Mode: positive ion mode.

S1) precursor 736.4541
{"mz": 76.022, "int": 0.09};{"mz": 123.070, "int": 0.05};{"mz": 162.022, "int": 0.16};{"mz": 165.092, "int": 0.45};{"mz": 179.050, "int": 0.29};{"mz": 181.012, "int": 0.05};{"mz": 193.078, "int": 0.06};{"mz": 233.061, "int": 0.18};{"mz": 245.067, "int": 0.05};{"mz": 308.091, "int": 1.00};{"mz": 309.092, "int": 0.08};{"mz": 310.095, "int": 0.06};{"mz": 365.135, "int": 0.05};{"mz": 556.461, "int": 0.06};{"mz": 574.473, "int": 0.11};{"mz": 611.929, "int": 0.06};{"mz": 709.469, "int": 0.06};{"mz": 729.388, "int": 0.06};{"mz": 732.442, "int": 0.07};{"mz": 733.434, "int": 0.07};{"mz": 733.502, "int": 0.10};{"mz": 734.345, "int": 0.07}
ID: C39H66N3O8S+; most likely C39H65N3O8S as [M+H]+. No structure assigned. A better scan would help confirm this. Estimated probability 0.84. Retention 447 s.
Peaks: 556.461 C38H58N3+ loss of CH8O8S | 233.061 C11H11N3OS+• | 193.078 C10H13N2S+ | 179.050 C13H7O+ | 165.092 C10H13O2+ | 162.022 C5H8NO3S+ | 76.022 C2H6NS+

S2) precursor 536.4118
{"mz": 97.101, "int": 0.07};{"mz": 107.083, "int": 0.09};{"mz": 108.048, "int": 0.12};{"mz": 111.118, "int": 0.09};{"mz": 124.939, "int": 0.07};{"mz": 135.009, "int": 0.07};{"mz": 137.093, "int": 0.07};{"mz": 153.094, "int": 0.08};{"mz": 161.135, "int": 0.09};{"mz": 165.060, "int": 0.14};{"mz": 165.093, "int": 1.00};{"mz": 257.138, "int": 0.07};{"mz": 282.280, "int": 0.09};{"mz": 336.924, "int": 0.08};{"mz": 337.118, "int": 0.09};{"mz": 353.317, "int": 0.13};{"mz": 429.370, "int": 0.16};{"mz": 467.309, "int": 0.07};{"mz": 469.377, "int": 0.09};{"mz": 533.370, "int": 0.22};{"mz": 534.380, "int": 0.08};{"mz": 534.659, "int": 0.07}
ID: Low-mass fragments fit 111.118 C8H15+, 97.101 C7H13+. Retention 484 s.

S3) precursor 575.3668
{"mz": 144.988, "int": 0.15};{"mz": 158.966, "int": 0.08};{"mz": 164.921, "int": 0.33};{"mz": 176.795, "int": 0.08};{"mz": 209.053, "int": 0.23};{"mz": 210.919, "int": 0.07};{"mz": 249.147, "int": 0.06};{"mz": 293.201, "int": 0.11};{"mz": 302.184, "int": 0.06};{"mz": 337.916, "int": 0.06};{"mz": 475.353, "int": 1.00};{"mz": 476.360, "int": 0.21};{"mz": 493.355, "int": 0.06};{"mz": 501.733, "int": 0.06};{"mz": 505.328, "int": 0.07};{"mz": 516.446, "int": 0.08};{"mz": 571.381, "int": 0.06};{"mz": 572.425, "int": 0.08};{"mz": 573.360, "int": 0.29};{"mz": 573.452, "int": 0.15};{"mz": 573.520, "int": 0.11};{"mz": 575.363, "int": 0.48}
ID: Ion formula probably C30H52N2NaO7+. Estimated probability 0.57. Retention 552 s.
Peaks: 575.363 precursor | 505.328 C28H45N2O6+ loss of C2H7NaO | 475.353 C28H47N2O4+ loss of C2H5NaO3 | 293.201 C20H25N2+ | 209.053 C7H10N2NaO4+ | 144.988 C3HN2O5+

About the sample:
Organism or sample type: Homo sapiens
MS platform: maXis
Preparation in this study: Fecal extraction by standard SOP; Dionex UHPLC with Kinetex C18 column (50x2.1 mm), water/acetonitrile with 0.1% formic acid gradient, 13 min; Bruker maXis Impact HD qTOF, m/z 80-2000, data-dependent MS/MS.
Material: feces
Title: Danone fermentation study
Keywords: fecal, fermentation, fermented foods
MassIVE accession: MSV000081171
